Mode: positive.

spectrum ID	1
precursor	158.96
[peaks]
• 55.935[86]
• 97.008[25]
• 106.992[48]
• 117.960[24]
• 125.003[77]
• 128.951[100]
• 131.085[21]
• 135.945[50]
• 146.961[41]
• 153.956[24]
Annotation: Likely inorganic or metal-containing ion. Retention time: 3.3 min.

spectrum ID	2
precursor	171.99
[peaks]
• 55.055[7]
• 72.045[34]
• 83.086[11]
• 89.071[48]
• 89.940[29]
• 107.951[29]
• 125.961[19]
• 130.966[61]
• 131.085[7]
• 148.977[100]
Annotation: Likely inorganic or metal-containing ion. Retention time: 3.5 min.

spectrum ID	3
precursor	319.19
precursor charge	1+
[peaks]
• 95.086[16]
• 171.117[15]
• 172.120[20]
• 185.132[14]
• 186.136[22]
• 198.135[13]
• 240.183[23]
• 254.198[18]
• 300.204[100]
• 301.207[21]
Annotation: Fragments with one fitting formula: 171.117 C13H15+, 95.086 C7H11+. Retention time: 3.3 min.

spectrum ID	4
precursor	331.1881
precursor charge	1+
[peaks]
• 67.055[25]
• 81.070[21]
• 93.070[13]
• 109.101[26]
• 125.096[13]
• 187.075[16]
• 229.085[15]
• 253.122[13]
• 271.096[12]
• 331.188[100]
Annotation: Fragments with one fitting formula: 125.096 C8H13O+, 109.101 C8H13+, 93.070 C7H9+, 81.070 C6H9+, 67.055 C5H7+. Retention time: 3.6 min.

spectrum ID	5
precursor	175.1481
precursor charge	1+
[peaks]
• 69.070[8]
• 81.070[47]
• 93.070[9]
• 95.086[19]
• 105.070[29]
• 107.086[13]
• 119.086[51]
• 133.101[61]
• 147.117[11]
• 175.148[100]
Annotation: Fragments with one fitting formula: 147.117 C11H15+, 119.086 C9H11+, 107.086 C8H11+, 105.070 C8H9+, 95.086 C7H11+, 93.070 C7H9+, 81.070 C6H9+, 69.070 C5H9+. Retention time: 3.2 min.

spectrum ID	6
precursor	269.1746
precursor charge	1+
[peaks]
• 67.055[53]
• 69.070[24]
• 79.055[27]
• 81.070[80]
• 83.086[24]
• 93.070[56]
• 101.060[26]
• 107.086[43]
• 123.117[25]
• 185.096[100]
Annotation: Fragments with one fitting formula: 123.117 C9H15+, 107.086 C8H11+, 101.060 C5H9O2+, 93.070 C7H9+, 83.086 C6H11+, 81.070 C6H9+, 79.055 C6H7+, 69.070 C5H9+, 67.055 C5H7+. Retention time: 3.3 min.

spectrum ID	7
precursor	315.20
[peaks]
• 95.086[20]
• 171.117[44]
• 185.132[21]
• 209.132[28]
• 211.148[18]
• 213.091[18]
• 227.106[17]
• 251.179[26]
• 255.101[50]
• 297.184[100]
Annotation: Fragments with one fitting formula: 95.086 C7H11+. Retention time: 3.6 min.

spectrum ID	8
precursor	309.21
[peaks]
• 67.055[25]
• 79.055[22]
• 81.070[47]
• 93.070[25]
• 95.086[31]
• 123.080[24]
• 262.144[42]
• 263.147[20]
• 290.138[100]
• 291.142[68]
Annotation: Fragments with one fitting formula: 95.086 C7H11+, 93.070 C7H9+, 81.070 C6H9+, 79.055 C6H7+, 67.055 C5H7+. Retention time: 3.5 min.

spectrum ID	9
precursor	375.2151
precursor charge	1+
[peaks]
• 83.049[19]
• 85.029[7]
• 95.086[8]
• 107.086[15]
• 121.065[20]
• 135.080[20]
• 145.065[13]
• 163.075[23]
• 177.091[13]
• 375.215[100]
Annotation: Fragments with one fitting formula: 121.065 C8H9O+, 107.086 C8H11+, 95.086 C7H11+, 85.029 C4H5O2+, 83.049 C5H7O+. Retention time: 3.5 min.

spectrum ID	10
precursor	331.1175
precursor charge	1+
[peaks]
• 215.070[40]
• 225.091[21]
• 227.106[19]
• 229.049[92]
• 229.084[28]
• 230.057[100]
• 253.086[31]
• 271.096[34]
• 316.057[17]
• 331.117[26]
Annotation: No confident match or formula. Retention time: 3.4 min.

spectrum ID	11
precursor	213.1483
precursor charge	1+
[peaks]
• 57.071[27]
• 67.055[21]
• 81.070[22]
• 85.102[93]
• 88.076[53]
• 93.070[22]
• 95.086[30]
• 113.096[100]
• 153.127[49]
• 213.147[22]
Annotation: Fragments with one fitting formula: 113.096 C7H13O+, 95.086 C7H11+, 93.070 C7H9+, 85.102 C6H13+, 81.070 C6H9+, 67.055 C5H7+, 57.071 C4H9+. Retention time: 3.5 min.

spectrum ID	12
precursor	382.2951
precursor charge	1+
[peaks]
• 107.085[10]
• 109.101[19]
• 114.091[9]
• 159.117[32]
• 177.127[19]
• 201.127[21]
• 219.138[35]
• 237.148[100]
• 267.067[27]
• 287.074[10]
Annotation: Fragments with one fitting formula: 159.117 C12H15+, 114.091 C6H12NO+, 109.101 C8H13+, 107.085 C8H11+. Retention time: 3.5 min.

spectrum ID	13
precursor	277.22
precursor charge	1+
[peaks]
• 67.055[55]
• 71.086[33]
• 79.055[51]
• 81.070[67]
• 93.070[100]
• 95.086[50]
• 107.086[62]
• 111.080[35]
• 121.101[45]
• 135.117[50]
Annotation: Fragments with one fitting formula: 71.086 C5H11+, 67.055 C5H7+. Retention time: 3.5 min.

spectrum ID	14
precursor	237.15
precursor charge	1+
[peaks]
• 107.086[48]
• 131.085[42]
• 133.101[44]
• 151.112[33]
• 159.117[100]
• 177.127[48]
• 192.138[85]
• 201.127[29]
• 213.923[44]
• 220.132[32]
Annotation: Fragments with one fitting formula: 159.117 C12H15+, 131.085 C10H11+, 107.086 C8H11+. Retention time: 3.5 min.

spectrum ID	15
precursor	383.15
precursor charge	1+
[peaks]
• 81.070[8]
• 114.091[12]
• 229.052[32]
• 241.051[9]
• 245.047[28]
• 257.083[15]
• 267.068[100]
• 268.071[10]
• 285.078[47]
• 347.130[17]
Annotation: Fragments with one fitting formula: 114.091 C6H12NO+, 81.070 C6H9+. Retention time: 3.3 min.

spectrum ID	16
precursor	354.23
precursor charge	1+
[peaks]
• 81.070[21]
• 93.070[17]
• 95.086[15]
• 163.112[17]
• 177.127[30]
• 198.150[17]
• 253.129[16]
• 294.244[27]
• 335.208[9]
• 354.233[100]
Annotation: Fragments with one fitting formula: 163.112 C11H15O+, 95.086 C7H11+, 93.070 C7H9+, 81.070 C6H9+. Retention time: 3.6 min.

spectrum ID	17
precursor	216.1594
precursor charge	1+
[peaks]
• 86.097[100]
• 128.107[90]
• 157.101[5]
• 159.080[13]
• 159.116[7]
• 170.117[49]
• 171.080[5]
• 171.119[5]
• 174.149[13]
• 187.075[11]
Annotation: Fragments with one fitting formula: 128.107 C7H14NO+, 86.097 C5H12N+. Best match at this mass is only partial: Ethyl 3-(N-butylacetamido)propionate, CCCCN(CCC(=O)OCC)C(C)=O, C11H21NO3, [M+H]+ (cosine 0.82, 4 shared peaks). Retention time: 3.3 min.

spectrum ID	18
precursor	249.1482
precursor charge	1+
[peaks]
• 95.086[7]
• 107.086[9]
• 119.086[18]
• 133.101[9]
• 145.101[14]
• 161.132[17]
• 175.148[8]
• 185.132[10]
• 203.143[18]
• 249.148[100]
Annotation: Fragments with one fitting formula: 161.132 C12H17+, 145.101 C11H13+, 119.086 C9H11+, 107.086 C8H11+, 95.086 C7H11+. Retention time: 3.4 min.

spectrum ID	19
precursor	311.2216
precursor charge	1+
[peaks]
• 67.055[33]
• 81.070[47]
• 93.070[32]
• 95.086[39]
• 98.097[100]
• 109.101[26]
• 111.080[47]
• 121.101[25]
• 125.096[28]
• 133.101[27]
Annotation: Fragments with one fitting formula: 125.096 C8H13O+, 111.080 C7H11O+, 109.101 C8H13+, 98.097 C6H12N+, 95.086 C7H11+, 93.070 C7H9+, 81.070 C6H9+, 67.055 C5H7+. Retention time: 3.3 min.

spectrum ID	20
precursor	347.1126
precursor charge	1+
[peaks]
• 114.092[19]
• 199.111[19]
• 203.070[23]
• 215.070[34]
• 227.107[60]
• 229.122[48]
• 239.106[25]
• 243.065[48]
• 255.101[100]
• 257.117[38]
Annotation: Fragments with one fitting formula: 114.092 C6H12NO+. Retention time: 3.5 min.

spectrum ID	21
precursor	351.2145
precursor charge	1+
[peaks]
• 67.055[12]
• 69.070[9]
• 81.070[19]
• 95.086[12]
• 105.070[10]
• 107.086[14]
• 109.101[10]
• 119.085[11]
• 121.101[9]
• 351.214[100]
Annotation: Fragments with one fitting formula: 119.085 C9H11+, 109.101 C8H13+, 107.086 C8H11+, 105.070 C8H9+, 95.086 C7H11+, 81.070 C6H9+, 69.070 C5H9+, 67.055 C5H7+. Retention time: 3.4 min.

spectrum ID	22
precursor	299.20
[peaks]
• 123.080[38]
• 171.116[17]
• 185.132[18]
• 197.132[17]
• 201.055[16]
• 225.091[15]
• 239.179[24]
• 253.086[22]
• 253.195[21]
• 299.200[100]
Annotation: Fragments with one fitting formula: 123.080 C8H11O+. Retention time: 3.3 min.

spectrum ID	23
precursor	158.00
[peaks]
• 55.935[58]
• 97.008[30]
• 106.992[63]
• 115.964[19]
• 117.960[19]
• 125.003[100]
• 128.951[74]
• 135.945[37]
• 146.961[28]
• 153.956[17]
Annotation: Likely inorganic or metal-containing ion. Retention time: 3.4 min.

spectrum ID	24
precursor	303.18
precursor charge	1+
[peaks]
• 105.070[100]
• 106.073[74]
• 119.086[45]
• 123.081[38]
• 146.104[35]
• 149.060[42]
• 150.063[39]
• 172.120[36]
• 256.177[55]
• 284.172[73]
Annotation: Fragments with one fitting formula: 123.081 C8H11O+. Retention time: 3.4 min.

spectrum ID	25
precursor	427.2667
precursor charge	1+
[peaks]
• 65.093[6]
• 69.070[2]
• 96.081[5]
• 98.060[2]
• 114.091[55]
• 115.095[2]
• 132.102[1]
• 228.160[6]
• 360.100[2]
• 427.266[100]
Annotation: Fragments with one fitting formula: 114.091 C6H12NO+, 96.081 C6H10N+. Retention time: 3.4 min.

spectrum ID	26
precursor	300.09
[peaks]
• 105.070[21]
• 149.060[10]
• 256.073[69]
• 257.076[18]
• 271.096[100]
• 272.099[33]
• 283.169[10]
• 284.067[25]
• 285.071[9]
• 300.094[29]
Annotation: Fragments with one fitting formula: 105.070 C8H9+. Retention time: 3.4 min.

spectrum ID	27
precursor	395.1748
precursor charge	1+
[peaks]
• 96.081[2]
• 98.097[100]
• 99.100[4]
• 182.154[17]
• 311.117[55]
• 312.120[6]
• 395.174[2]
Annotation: Fragments with one fitting formula: 98.097 C6H12N+. Retention time: 3.2 min.

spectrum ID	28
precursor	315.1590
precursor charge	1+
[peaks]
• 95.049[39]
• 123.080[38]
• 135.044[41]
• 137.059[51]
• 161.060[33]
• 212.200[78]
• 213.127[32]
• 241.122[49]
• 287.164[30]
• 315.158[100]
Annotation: Fragments with one fitting formula: 123.080 C8H11O+, 95.049 C6H7O+. Retention time: 3.5 min.

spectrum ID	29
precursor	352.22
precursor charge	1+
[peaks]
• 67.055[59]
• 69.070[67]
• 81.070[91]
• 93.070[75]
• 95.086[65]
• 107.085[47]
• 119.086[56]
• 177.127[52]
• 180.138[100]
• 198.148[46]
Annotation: Fragments with one fitting formula: 119.086 C9H11+, 107.085 C8H11+, 95.086 C7H11+, 93.070 C7H9+, 81.070 C6H9+, 69.070 C5H9+, 67.055 C5H7+. Retention time: 3.3 min.

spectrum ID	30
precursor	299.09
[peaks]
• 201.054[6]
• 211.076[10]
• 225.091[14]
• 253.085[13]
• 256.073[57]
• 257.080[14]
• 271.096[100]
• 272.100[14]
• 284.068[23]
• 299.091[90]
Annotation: Unassigned. Retention time: 3.4 min.

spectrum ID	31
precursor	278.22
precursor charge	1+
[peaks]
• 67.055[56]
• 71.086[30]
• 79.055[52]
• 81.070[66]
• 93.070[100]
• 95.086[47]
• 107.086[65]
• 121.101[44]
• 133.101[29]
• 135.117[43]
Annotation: Tentative composition C18H29O2+. The selected precursor is its M+1 isotope peak. Retention time: 3.6 min.

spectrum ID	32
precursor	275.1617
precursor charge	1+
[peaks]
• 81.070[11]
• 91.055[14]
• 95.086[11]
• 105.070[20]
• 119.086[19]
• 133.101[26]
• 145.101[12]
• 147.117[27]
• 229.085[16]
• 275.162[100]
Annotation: Fragments with one fitting formula: 147.117 C11H15+, 119.086 C9H11+, 105.070 C8H9+, 95.086 C7H11+, 91.055 C7H7+, 81.070 C6H9+. Retention time: 3.2 min.

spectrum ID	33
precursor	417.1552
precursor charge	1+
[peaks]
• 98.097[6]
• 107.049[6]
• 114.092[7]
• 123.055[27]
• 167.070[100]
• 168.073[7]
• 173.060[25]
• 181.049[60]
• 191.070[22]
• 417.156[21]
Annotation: Fragments with one fitting formula: 123.055 C6H7N2O+, 114.092 C6H12NO+, 107.049 C7H7O+, 98.097 C6H12N+. Retention time: 3.3 min.

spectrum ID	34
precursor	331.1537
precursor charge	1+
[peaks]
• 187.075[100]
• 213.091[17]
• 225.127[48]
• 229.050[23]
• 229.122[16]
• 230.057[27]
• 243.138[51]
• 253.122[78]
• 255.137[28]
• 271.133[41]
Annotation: Not annotated. Retention time: 3.5 min.

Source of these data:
Source: Euphorbiaceae
MS platform: Q-Exactive Plus
Study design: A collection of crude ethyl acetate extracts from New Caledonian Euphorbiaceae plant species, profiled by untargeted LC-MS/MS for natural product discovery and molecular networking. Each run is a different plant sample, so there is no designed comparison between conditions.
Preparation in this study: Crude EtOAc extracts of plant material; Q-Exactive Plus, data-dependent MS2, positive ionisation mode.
Run details: method: Q-Exactive Plus, ddMS2, positive mode; extract: ethyl acetate; material: plant crude extract; setting: New Caledonia
Project: New Caledonian Euphorbiaceae part1
